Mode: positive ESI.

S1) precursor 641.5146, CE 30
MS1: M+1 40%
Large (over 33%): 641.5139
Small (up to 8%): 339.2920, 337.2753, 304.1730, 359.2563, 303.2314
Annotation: Tentative composition C39H70NaO5+. Elutes at 390 s.

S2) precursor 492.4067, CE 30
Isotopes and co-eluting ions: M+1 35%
Large (over 33%): 102.1281
Medium (8 to 33%): 85.1015 [C6H13+]
Annotation: Tentative composition C30H54NO4+. Confidence 0.81. Elutes at 390 s.

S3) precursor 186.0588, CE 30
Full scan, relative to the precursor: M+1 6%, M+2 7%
Large (over 33%): 186.0588 [C8H12NO2S+ precursor]
Small (up to 8%): 106.0654 [C7H8N+ loss of CH4O2S], 168.0483 [C8H10NOS+ loss of H2O], 93.0577 [C6H7N+•], 84.9598
Annotation: Tentative composition C8H12NO2S+. This spectrum alone may not be enough to confirm it. Confidence 0.72. Elutes at 383 s.

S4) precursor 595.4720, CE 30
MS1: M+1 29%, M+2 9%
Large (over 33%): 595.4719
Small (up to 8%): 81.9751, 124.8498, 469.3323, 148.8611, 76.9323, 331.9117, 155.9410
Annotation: The ion is C37H64NaO4+. Another ion of the same compound would help confirm this. Elutes at 390 s.

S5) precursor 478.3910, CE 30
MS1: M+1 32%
Large (over 33%): 88.1124 [C5H14N+]
Small (up to 8%): 71.0859
Annotation: Tentative composition C29H52NO4+. Confidence 0.81. Elutes at 386 s.

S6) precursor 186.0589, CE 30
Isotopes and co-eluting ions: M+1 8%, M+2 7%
Large (over 33%): 186.0588 [C8H12NO2S+ precursor]
Small (up to 8%): 106.0655 [C7H8N+ loss of CH4O2S], 168.0484 [C8H10NOS+ loss of H2O], 93.0576 [C6H7N+•]
Annotation: Tentative composition C8H12NO2S+. This spectrum alone may not be enough to confirm it. Confidence 0.74. Elutes at 386 s.

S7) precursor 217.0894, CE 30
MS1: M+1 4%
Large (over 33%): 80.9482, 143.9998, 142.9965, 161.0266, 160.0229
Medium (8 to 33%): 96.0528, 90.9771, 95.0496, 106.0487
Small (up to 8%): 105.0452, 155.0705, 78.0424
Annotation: Neutral losses: C4H8 to 161.0266. Low-mass fragments fit 95.0496 C6H7O+. No confident formula. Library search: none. Elutes at 387 s.

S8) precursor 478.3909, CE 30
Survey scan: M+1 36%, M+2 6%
Large (over 33%): 88.1124 [C5H14N+]
Small (up to 8%): 71.0859
Annotation: Tentative composition C29H52NO4+. Confidence 0.81. Elutes at 384 s.

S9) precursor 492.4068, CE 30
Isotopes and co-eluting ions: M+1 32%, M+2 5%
Large (over 33%): 102.1281 [C6H16N+]
Medium (8 to 33%): 85.1015 [C6H13+]
Annotation: Tentative composition C30H54NO4+. Confidence 0.80. Elutes at 387 s.

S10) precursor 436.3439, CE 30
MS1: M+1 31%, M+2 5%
Large (over 33%): 149.0240 [C8H5O3+]
Medium (8 to 33%): 167.0348 [C8H7O4+], 71.0858 [C5H11+]
Small (up to 8%): 279.1611 [C16H23O4+]
Annotation: Likely formula C26H42O4 ([M+NH4]+, ion C26H46NO4+). Likely class: Benzene and substituted derivatives. Confidence 0.93. Elutes at 388 s.
Ranked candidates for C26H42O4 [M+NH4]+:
Dinonyl phthalate, CCCCCCCCCOC(=O)c1ccccc1C(=O)OCCCCCCCCC (11%)
Octyl decyl phthalate, CCCCCCCCCCOC(=O)c1ccccc1C(=O)OCCCCCCCC (5%)
1-O-heptyl 2-O-undecyl benzene-1,2-dicarboxylate, CCCCCCCCCCCOC(=O)c1ccccc1C(=O)OCCCCCCC (4%)
bis(2-ethylheptyl) benzene-1,2-dicarboxylate, CCCCCC(CC)COC(=O)c1ccccc1C(=O)OCC(CC)CCCCC (3%)
something else (77%)

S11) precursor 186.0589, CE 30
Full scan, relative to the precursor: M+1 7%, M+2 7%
Large (over 33%): 186.0589 [C8H12NO2S+ precursor]
Small (up to 8%): 106.0655 [C7H8N+ loss of CH4O2S], 168.0482 [C8H10NOS+ loss of H2O], 93.0576 [C6H7N+•]
Annotation: Tentative composition C8H12NO2S+. This spectrum alone may not be enough to confirm it. Confidence 0.82. Elutes at 388 s.

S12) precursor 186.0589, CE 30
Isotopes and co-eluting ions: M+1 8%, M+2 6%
Large (over 33%): 186.0588 [C8H12NO2S+ precursor]
Small (up to 8%): 106.0655 [C7H8N+ loss of CH4O2S], 168.0486 [C8H10NOS+ loss of H2O], 93.0576 [C6H7N+•]
Annotation: Tentative composition C8H12NO2S+. This spectrum alone may not be enough to confirm it. Confidence 0.79. Elutes at 390 s.

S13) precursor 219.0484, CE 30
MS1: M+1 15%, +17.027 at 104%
Large (over 33%): 219.0484 [C12H11O2S+ precursor], 141.0010 [C6H5O2S+ (piece *S(=O)(=O)c1ccccc1)], 95.0495 [C6H7O+], 82.9452
Medium (8 to 33%): 105.0454, 90.9770, 77.0389 [C6H5+ phenyl]
Small (up to 8%): 89.0601
Annotation: [M+H]+ of C12H10O2S, probably Diphenylsulfone, O=S(=O)(c1ccccc1)c1ccccc1. Likely class: Benzene and substituted derivatives. Confidence 0.86. Elutes at 389 s.
Ranked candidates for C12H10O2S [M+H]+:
Diphenylsulfone, O=S(=O)(c1ccccc1)c1ccccc1 (86%)
something else (14%)

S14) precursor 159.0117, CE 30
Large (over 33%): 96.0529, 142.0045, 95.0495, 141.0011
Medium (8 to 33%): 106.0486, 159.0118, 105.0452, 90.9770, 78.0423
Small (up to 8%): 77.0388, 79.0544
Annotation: The ion is C6H7O3S+. Much of the strong signal is not assigned to this ion. The spectrum may be mixed. Elutes at 385 s.

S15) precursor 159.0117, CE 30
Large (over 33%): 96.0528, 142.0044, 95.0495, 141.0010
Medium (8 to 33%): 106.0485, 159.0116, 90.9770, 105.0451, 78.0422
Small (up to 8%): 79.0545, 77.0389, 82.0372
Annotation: The ion is C6H7O3S+. Much of the strong signal is not assigned to this ion. The spectrum may be mixed. Elutes at 388 s.

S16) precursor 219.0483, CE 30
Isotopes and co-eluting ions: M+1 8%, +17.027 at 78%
Large (over 33%): 219.0484 [C12H11O2S+ precursor], 141.0010 [C6H5O2S+ (piece *S(=O)(=O)c1ccccc1)], 95.0495 [C6H7O+]
Medium (8 to 33%): 82.9452, 105.0451
Small (up to 8%): 90.9767, 77.0390 [C6H5+ phenyl], 89.0599
Annotation: [M+H]+ of C12H10O2S, probably Diphenylsulfone, O=S(=O)(c1ccccc1)c1ccccc1. Likely class: Benzene and substituted derivatives. Confidence 0.88. Elutes at 383 s.
Ranked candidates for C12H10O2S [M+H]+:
Diphenylsulfone, O=S(=O)(c1ccccc1)c1ccccc1 (88%)
something else (12%)

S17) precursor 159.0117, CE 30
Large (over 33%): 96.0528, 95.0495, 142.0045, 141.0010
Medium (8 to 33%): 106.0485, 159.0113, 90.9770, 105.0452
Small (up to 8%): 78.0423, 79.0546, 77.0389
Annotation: The ion is C6H7O3S+. Much of the strong signal is not assigned to this ion. The spectrum may be mixed. Elutes at 391 s.

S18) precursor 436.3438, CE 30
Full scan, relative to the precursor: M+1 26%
Large (over 33%): 149.0239 [C8H5O3+]
Medium (8 to 33%): 167.0346 [C8H7O4+], 71.0857 [C5H11+]
Small (up to 8%): 279.1606
Annotation: Likely formula C26H42O4 ([M+NH4]+, ion C26H46NO4+). Likely class: Benzene and substituted derivatives. Confidence 0.93. Elutes at 385 s.
Ranked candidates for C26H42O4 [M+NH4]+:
Dinonyl phthalate, CCCCCCCCCOC(=O)c1ccccc1C(=O)OCCCCCCCCC (11%)
Octyl decyl phthalate, CCCCCCCCCCOC(=O)c1ccccc1C(=O)OCCCCCCCC (5%)
1-O-heptyl 2-O-undecyl benzene-1,2-dicarboxylate, CCCCCCCCCCCOC(=O)c1ccccc1C(=O)OCCCCCCC (4%)
bis(2-ethylheptyl) benzene-1,2-dicarboxylate, CCCCCC(CC)COC(=O)c1ccccc1C(=O)OCC(CC)CCCCC (3%)
something else (77%)

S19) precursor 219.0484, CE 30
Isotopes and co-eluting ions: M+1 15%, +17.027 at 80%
Large (over 33%): 219.0485 [C12H11O2S+ precursor], 141.0010 [C6H5O2S+ (piece *S(=O)(=O)c1ccccc1)], 95.0496 [C6H7O+], 82.9452
Medium (8 to 33%): 105.0452, 90.9769
Small (up to 8%): 77.0390 [C6H5+ phenyl], 89.0598
Annotation: [M+H]+ of C12H10O2S, probably Diphenylsulfone, O=S(=O)(c1ccccc1)c1ccccc1. Likely class: Benzene and substituted derivatives. A better scan would help confirm this. Confidence 0.85. Elutes at 386 s.
Ranked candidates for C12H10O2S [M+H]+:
Diphenylsulfone, O=S(=O)(c1ccccc1)c1ccccc1 (85%)
something else (15%)

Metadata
Source: Homo sapiens
Instrument: Thermo Q Exactive Plus Orbitrap
Study design: Jejunal lumen fluid was sampled from one human subject at about 30 minute intervals over 8 hours. Metabolite profiles across time give insight into gastrointestinal function, with diet and acetaminophen intake recorded.
This injection: time: time point 9; material: jejunum lumen supernatant; method: CSH, positive mode; factor: Time point 9
Title: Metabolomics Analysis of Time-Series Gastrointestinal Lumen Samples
